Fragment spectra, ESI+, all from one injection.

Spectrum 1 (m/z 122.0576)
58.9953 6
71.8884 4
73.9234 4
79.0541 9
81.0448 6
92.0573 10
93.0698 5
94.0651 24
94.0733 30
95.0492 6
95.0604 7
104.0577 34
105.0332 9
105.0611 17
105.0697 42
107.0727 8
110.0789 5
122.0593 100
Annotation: Fragments with one fitting formula: 81.0448 C4H5N2+. Formula: undetermined. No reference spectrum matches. tR 26 s.

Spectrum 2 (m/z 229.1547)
58.0654 5 C3H8N+
59.0732 1
60.0810 6 C3H10N+
67.0544 1
68.0495 1
70.0652 30 C4H8N+
96.0806 1
98.0600 1
114.0549 3 C5H8NO2+
114.0914 2 C6H12NO+
116.0705 1
124.0757 3 C7H10NO+
136.9311 1
142.0863 28 C7H12NO2+
154.9414 2
170.0812 1
172.9523 1
229.1546 100 C11H21N2O3+ precursor
Annotation: [M]+ of C11H21N2O3; best candidate, uncertain: Tmap, CC(C(=O)N1CCCC1C(=O)[O-])[N+](C)(C)C. Likely class: Carboxylic acids and derivatives. (p = 0.70). tR 28 s.
Structure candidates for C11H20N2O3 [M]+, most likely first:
Tmap, CC(C(=O)N1CCCC1C(=O)[O-])[N+](C)(C)C, p=0.70
none of these, p=0.30

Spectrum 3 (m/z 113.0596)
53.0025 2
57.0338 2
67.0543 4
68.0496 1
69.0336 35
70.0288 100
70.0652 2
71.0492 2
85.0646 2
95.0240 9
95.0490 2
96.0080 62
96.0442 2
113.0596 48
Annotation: Likely formula C6H8O2 ([M+H]+, ion C6H9O2+). tR 29 s.

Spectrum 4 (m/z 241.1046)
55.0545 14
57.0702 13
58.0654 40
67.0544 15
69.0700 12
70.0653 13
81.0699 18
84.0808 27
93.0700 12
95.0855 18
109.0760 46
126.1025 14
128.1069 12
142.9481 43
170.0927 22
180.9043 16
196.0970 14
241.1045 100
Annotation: Fragments with one fitting formula: 170.0927 C7H12N3O2+, 126.1025 C6H12N3+, 109.0760 C6H9N2+, 95.0855 C7H11+, 84.0808 C5H10N+, 81.0699 C6H9+, 70.0653 C4H8N+, 69.0700 C5H9+, 67.0544 C5H7+, 58.0654 C3H8N+, 57.0702 C4H9+, 55.0545 C4H7+. Commonly read as 84.0808 (lysine or pipecolate immonium), 70.0653 (proline immonium), though other structures fit. Formula: undetermined. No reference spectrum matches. tR 30 s.

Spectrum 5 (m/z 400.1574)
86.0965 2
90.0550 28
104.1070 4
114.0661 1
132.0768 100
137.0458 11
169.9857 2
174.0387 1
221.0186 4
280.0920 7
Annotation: Fragments with one fitting formula: 137.0458 C5H5N4O+, 90.0550 C3H8NO2+. Formula: undetermined. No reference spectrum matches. tR 26 s.

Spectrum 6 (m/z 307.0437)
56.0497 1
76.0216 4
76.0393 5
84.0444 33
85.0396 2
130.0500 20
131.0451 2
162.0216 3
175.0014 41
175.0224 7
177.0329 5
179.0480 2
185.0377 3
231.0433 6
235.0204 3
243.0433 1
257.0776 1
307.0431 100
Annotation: Precursor loses C5H8O4 to 175.0014. Fragments with one fitting formula: 130.0500 C5H8NO3+, 85.0396 C3H5N2O+, 84.0444 C4H6NO+, 76.0393 C2H6NO2+. Commonly read as 84.0444 (glutamate or glutamine fragment), though other structures fit. Ranked ion formulas (unconfirmed): C8H12N4O7P+, score 0.48. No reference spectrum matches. tR 27 s.

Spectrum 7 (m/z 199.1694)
55.0546 37 C4H7+
57.0702 22 C4H9+
67.0543 27 C5H7+
69.0700 42 C5H9+
71.0493 18 C4H7O+
74.0964 46
79.0543 26 C6H7+
81.0699 33 C6H9+
83.0855 23 C6H11+
93.0699 31 C7H9+
95.0856 23 C7H11+
100.0757 31
107.0855 22 C8H11+
121.1012 26 C9H13+
130.9818 50
135.1168 18 C10H15+
144.9974 100
171.0128 19
Annotation: The ion is C12H23O2+. (p = 0.99). tR 24 s.

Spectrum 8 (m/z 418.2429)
70.0652 2
72.0809 1
84.0444 2
84.0807 2
86.0964 100 C5H12N+
104.1073 2
110.0717 2
113.0595 13 C6H9O2+
132.1019 76 C6H14NO2+
137.0457 1
159.0277 2
164.9293 2
167.9999 1
180.9050 1
185.9589 1
246.8323 1
286.0279 1
320.0220 1
Annotation: Tentative composition C20H36NO8+. (p = 0.57). tR 28 s.

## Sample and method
Organism or sample type: Mus musculus
MS platform: Q Exactive
Preparation in this study: Aqueous and organic tissue extracts mixed; Q Exactive, positive mode, data-dependent MS2.
Extract: aqueous and organic extracts mixed
Material: oesophagus tissue
Method: Q Exactive, positive mode, ddMS2
Title: Mice GIMap Oesophagus Positive
